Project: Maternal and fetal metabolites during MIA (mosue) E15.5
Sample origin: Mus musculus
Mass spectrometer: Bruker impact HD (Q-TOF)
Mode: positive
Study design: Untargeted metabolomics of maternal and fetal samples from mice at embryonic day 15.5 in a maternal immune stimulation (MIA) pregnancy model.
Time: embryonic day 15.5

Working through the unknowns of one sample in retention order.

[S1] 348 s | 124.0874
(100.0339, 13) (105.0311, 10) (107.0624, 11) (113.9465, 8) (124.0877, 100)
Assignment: Best ion formula, uncertain: C6H10N3+. This scan alone may not settle the call.

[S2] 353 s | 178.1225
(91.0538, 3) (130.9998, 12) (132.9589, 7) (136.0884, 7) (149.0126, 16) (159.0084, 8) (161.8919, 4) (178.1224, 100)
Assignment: Best ion formula, uncertain: C11H16NO+.

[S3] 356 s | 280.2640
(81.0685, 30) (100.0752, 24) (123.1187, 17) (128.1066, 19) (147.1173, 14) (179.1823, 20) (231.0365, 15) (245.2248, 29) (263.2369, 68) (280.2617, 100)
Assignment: Tentatively the lipid FA 18:2 amide (C18H33NO, [M+H]+).

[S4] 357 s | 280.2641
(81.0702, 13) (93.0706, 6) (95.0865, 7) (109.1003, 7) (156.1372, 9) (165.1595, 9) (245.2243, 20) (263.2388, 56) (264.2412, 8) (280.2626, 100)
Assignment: Best ion formula, uncertain: C18H34NO+.

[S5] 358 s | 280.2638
(81.0699, 12) [C6H9+ (C12H25NO lost)] (83.0864, 10) (95.0861, 11) [C7H11+ (C11H23NO lost)] (97.1006, 10) [C7H13+ (C11H21NO lost)] (114.0911, 10) [C6H12NO+ (C12H22 lost)] (245.2263, 32) [C18H29+ (H2O + NH3 lost)] (246.2303, 7) (263.2377, 54) [C18H31O+ (NH3 lost)] (264.2400, 11) (280.2625, 100) [precursor]
Assignment: Tentatively the lipid FA 18:2 amide (C18H33NO, [M+H]+). Estimated probability 0.68.

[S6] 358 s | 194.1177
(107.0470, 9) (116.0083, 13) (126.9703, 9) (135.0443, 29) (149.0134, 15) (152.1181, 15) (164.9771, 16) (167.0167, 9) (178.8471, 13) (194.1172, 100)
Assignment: Best ion formula, uncertain: C11H16NO2+.

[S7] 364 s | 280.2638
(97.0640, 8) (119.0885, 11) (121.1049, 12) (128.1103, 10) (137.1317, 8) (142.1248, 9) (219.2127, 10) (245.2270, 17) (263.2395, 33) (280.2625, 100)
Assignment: Best ion formula, uncertain: C18H34NO+.

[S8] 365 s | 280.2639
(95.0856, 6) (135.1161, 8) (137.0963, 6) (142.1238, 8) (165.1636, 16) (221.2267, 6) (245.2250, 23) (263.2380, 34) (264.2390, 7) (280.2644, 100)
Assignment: Ion formula C18H34NO+; adduct and structure open.

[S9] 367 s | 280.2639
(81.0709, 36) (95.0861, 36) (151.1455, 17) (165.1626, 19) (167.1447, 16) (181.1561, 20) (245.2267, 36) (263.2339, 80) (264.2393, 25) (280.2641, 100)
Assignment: Ion formula C18H34NO+; adduct and structure open.

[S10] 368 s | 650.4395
(107.9875, 3) (125.0003, 7) [C2H6O4P+] (166.0650, 2) (168.0510, 4) (184.0735, 100) [C5H15NO4P+] (185.0736, 4) (289.2130, 2) (472.7533, 2) (551.0737, 2) (650.4401, 77) [precursor]
Assignment: Tentatively the lipid PC 25:1;O (C33H64NO9P, [M+H]+). This scan alone may not settle the call. Estimated probability 0.55.

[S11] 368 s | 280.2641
(81.0684, 15) (95.0827, 13) (97.0991, 16) (114.0914, 23) [C6H12NO+ (C12H22 lost)] (119.0873, 13) (128.1036, 17) (245.2280, 17) (263.2368, 72) [C18H31O+ (NH3 lost)] (264.2415, 21) (280.2640, 100) [precursor]
Assignment: Tentatively the lipid FA 18:2 amide (C18H33NO, [M+H]+). Estimated probability 0.56.

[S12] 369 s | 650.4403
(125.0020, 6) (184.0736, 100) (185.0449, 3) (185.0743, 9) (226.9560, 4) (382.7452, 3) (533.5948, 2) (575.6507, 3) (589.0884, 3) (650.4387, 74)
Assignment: Tentatively the lipid PC 25:1;O (C33H64NO9P, [M+H]+). This scan alone may not settle the call. Estimated probability 0.55.

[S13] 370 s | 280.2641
(81.0700, 10) [C6H9+ (C12H25NO lost)] (97.1060, 10) (100.0772, 11) (109.1024, 17) (147.1203, 12) (165.1669, 10) (245.2259, 30) [C18H29+ (H2O + NH3 lost)] (263.2354, 52) [C18H31O+ (NH3 lost)] (264.2403, 15) (280.2645, 100) [precursor]
Assignment: Tentatively the lipid FA 18:2 amide (C18H33NO, [M+H]+). Estimated probability 0.56.

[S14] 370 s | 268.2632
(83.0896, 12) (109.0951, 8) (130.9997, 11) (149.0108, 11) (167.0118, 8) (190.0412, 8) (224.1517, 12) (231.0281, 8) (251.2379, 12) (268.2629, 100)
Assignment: Best ion formula, uncertain: C17H34NO+.

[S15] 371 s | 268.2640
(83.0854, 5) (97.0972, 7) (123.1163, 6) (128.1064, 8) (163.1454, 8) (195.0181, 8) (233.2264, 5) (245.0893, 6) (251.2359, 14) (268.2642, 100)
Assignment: Best ion formula, uncertain: C17H34NO+.

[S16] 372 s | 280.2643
(83.0853, 8) [C6H11+ (C12H23NO lost)] (95.0841, 13) [C7H11+ (C11H23NO lost)] (109.1034, 8) (137.1346, 12) (149.1335, 8) (165.1642, 10) [C12H21+ (C6H13NO lost)] (175.1474, 14) (245.2241, 14) [C18H29+ (H2O + NH3 lost)] (263.2372, 47) [C18H31O+ (NH3 lost)] (280.2629, 100) [precursor]
Assignment: Tentatively the lipid FA 18:2 amide (C18H33NO, [M+H]+). Estimated probability 0.59.

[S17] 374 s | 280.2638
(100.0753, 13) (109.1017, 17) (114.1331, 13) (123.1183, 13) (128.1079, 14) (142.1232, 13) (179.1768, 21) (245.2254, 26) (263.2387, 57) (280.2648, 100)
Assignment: Neutral losses: H2O + NH3 to 245.2254. Formula: undetermined. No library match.

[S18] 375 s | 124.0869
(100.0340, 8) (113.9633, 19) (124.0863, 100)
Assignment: Likely formula C6H9N3 ([M+H]+, ion C6H10N3+).

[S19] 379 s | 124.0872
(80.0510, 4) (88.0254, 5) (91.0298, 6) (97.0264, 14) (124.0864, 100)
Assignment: Best ion formula, uncertain: C6H10N3+. This scan alone may not settle the call.

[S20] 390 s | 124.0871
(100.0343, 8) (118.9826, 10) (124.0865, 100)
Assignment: Best ion formula, uncertain: C6H10N3+. This scan alone may not settle the call.

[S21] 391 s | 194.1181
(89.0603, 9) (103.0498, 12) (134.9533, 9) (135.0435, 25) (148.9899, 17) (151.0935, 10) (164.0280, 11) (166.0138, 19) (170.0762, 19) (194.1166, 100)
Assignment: Best ion formula, uncertain: C11H16NO2+. This scan alone may not settle the call.

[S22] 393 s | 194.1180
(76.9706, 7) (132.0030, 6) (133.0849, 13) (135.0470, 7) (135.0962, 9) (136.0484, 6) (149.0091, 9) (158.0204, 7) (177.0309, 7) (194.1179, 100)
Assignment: Best ion formula, uncertain: C11H16NO2+. This scan alone may not settle the call.

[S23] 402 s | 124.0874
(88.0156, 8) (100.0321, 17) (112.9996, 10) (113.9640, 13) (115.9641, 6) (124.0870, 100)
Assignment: Best ion formula, uncertain: C6H10N3+. This scan alone may not settle the call.

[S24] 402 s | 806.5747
(124.9968, 6) (169.0401, 3) (184.0429, 6) (184.0732, 100) [C5H15NO4P+] (184.1876, 4) (185.0751, 10) (373.8340, 4) (550.3557, 4) (587.0704, 3) (806.5717, 51) [precursor]
Assignment: Tentatively the lipid PC 38:6 (C46H80NO8P, [M+H]+). This scan alone may not settle the call. Estimated probability 0.67.

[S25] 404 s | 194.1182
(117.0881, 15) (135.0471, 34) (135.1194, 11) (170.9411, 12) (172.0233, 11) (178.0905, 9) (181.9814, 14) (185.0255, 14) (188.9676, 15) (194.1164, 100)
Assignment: Best ion formula, uncertain: C11H16NO2+. This scan alone may not settle the call. Much of the strong signal is not assigned to this ion.

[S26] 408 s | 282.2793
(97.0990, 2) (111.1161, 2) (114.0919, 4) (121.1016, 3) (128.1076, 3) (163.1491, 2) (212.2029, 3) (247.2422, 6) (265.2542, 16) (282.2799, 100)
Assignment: Ion formula C18H36NO+; adduct and structure open. This scan alone may not settle the call.

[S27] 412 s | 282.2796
(83.0859, 3) [C6H11+ (C12H25NO lost)] (97.1012, 3) [C7H13+ (C11H23NO lost)] (100.0751, 2) [C5H10NO+ (C13H26 lost)] (114.0912, 2) [C6H12NO+ (C12H24 lost)] (128.1073, 2) [C7H14NO+ (C11H22 lost)] (135.1162, 2) [C10H15+ (C8H21NO lost)] (247.2430, 6) (265.2527, 11) [C18H33O+ (NH3 lost)] (266.2552, 2) (282.2794, 100) [precursor]
Assignment: Tentatively the lipid FA 18:1 amide (C18H35NO, [M+H]+). Estimated probability 0.56.

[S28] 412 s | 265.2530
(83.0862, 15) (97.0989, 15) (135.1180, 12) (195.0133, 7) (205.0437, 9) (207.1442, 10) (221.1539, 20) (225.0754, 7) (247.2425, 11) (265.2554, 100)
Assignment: Neutral losses: H2O to 247.2425. Formula: undetermined. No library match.

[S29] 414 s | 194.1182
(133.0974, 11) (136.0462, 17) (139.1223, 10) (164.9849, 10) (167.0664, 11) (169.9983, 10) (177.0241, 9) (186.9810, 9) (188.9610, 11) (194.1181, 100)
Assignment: Best ion formula, uncertain: C11H16NO2+. This scan alone may not settle the call.

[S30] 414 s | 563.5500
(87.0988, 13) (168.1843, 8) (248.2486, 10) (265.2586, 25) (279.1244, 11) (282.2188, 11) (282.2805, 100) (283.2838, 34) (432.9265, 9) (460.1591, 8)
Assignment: Best ion formula, uncertain: C36H71N2O2+. This ion alone may not settle the call.
